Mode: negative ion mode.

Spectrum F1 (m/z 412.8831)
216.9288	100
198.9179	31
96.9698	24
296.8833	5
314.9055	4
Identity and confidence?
Reads as inorganic or metal-containing ion.

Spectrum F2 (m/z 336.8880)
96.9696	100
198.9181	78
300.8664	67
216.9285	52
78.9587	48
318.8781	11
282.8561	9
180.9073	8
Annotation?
Reads as inorganic or metal-containing ion.

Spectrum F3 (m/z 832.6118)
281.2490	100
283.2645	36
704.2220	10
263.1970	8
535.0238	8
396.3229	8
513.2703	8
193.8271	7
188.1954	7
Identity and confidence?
Likely formula C44H86NO8P ([M+HCOO]-, ion C45H87NO10P-). Likely class: Glycerophospholipids.
Peak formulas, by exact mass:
m/z 281.2490 C18H33O2-
m/z 283.2645 C18H35O2-

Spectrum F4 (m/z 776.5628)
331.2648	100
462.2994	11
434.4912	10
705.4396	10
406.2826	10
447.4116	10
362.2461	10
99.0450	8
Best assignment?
Probably PE O-40:6, C45H80NO7P, as [M-H]-.
Peak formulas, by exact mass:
m/z 99.0450 C5H7O2-
m/z 331.2648 C22H35O2-
m/z 362.2461 C18H37NO4P-
m/z 462.2994 C23H45NO6P-

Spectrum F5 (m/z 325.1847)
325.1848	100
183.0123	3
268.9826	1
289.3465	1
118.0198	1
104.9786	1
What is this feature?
Tentative composition C18H29O3S-.
Peak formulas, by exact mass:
m/z 183.0123 C8H7O3S-
m/z 325.1848 precursor
Candidates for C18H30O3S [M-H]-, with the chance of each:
Dodecylbenzenesulfonic acid, CCCCCCCCCCCCc1ccc(S(=O)(=O)O)cc1 (0.30)
other (0.70)

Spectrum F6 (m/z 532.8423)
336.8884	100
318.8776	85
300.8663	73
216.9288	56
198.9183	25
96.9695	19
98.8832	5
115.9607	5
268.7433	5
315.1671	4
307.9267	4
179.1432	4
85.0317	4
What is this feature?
Reads as inorganic or metal-containing ion.

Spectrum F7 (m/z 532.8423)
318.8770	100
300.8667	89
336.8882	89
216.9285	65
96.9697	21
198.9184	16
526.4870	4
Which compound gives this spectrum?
Reads as inorganic or metal-containing ion.

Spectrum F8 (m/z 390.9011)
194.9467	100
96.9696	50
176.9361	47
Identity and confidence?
Reads as inorganic or metal-containing ion.

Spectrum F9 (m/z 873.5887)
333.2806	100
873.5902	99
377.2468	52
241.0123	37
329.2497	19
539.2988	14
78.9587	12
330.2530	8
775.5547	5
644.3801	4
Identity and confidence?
A weak lead: PI O-38:3, C47H87O12P, [M-H]-.
Peak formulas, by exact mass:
m/z 78.9587 O3P-
m/z 241.0123 C6H10O8P-
m/z 329.2497 C22H33O2-
m/z 333.2806 C22H37O2-
m/z 377.2468 C19H38O5P-
m/z 539.2988 C25H48O10P-
m/z 873.5902 precursor

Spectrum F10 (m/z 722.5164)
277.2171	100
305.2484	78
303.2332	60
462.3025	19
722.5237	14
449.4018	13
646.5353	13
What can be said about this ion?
Likely formula C41H74NO7P ([M-H]-, ion C41H73NO7P-). Likely class: Glycerophospholipids.
Peak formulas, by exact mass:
m/z 277.2171 C18H29O2-
m/z 303.2332 C20H31O2-
m/z 305.2484 C20H33O2-
m/z 449.4018 C29H53O3-

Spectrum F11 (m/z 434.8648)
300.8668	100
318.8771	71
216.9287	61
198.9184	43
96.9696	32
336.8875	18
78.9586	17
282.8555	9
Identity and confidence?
Reads as inorganic or metal-containing ion.

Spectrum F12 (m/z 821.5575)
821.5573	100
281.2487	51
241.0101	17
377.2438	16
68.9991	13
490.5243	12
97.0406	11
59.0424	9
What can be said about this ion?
Composition C43H82O12P-; not identified further. This scan alone may not settle the call.

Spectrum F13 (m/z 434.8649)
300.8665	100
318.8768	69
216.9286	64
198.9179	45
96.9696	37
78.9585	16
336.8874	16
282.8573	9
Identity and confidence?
Reads as inorganic or metal-containing ion.

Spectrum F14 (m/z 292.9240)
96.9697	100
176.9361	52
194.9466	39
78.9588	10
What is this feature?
Reads as inorganic or metal-containing ion.

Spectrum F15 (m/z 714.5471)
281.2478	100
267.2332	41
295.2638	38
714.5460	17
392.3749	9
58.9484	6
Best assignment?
Tentative composition C40H77NO7P-.
Peak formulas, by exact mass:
m/z 267.2332 C17H31O2-
m/z 281.2478 C18H33O2-
m/z 295.2638 C19H35O2-
m/z 714.5460 precursor

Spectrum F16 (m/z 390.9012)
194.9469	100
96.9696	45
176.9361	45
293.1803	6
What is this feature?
Reads as inorganic or metal-containing ion.

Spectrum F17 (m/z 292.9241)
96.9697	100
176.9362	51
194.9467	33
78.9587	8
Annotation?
Reads as inorganic or metal-containing ion.

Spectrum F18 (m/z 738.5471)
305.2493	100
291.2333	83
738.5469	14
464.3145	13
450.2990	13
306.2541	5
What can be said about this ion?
Likely formula C42H78NO7P ([M-H]-, ion C42H77NO7P-). Likely class: Glycerophospholipids.
Peak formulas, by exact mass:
m/z 291.2333 C19H31O2-
m/z 305.2493 C20H33O2-
m/z 450.2990 C22H45NO6P-
m/z 464.3145 C23H47NO6P-
m/z 738.5469 precursor

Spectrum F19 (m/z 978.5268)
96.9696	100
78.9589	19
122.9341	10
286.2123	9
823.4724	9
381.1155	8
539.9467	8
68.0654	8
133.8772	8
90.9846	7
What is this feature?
Tentative composition C46H82N3O15P2-.
Peak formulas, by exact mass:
m/z 78.9589 O3P-
m/z 96.9696 H2O4P-
Candidates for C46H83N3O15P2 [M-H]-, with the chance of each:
CCCCCCCCC=CCCCCCCCC(=O)OC(COC(=O)CCCCCCCCCCCCCCC)COP(=O)(O)OP(=O)(O)OCC1OC(n2ccc(N)nc2=O)C(O)C1O (0.16)
CCCCCCC=CCCCCCCCCCC(=O)OC(COC(=O)CCCCCCCCCCCCCCC)COP(=O)(O)OP(=O)(O)OCC1OC(n2ccc(N)nc2=O)C(O)C1O (0.06)
CCCCCCC=CCCCCCCCCCC(=O)OCC(COP(=O)(O)OP(=O)(O)OCC1OC(n2ccc(N)nc2=O)C(O)C1O)OC(=O)CCCCCCCCCCCCCCC (0.03)
other (0.75)

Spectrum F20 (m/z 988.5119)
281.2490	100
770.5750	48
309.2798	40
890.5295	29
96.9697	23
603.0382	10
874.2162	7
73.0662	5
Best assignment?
Neutral losses: H3PO4 to 890.5295.

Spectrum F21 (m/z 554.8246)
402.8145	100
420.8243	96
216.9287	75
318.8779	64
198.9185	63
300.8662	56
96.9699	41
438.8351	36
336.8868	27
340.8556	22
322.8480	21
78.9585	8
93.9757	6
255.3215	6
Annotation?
Reads as inorganic or metal-containing ion.

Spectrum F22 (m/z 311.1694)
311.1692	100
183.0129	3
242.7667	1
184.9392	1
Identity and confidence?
Likely formula C17H28O3S ([M-H]-, ion C17H27O3S-).
Peak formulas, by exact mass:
m/z 183.0129 C8H7O3S-
m/z 311.1692 precursor
Candidates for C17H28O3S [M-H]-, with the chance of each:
4-undecan-3-ylbenzenesulfonic acid, CCCCCCCCC(CC)c1ccc(S(=O)(=O)O)cc1 (0.15)
C11-LAS, CCCCCCC(CCCC)c1ccc(S(=O)(=O)O)cc1 (0.09)
4-undecylbenzenesulfonic acid, CCCCCCCCCCCc1ccc(S(=O)(=O)O)cc1 (0.06)
other (0.70)

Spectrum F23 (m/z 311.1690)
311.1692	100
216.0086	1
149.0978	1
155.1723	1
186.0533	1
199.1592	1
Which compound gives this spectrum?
Tentative composition C17H27O3S-. This scan alone may not settle the call.

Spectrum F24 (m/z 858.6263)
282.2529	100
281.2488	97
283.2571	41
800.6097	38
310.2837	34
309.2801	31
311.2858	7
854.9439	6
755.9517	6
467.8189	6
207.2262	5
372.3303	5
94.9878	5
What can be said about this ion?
Composition C47H89NO10P-; not identified further.

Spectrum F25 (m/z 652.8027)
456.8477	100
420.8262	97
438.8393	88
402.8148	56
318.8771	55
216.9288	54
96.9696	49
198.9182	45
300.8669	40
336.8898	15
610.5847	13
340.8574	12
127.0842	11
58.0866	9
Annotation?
Reads as inorganic or metal-containing ion.

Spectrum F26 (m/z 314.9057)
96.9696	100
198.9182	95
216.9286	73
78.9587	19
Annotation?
Reads as inorganic or metal-containing ion.

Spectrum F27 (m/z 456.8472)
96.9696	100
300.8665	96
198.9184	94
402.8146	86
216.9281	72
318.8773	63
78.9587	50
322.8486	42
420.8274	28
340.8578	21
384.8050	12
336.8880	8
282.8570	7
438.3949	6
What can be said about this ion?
Reads as inorganic or metal-containing ion.

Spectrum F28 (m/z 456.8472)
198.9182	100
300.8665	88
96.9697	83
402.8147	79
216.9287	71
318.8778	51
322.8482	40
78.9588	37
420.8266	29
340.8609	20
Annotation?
Reads as inorganic or metal-containing ion.

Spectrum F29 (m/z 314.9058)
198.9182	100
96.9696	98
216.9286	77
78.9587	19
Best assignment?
Reads as inorganic or metal-containing ion.

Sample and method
Species: Homo sapiens
Instrument: Thermo Q Exactive Orbitrap
Method: negative polarity, reversed-phase C18
Extract: butanol-methanol (1:1)
Material: LNCaP AI cells
Strain: LNCaP AI
This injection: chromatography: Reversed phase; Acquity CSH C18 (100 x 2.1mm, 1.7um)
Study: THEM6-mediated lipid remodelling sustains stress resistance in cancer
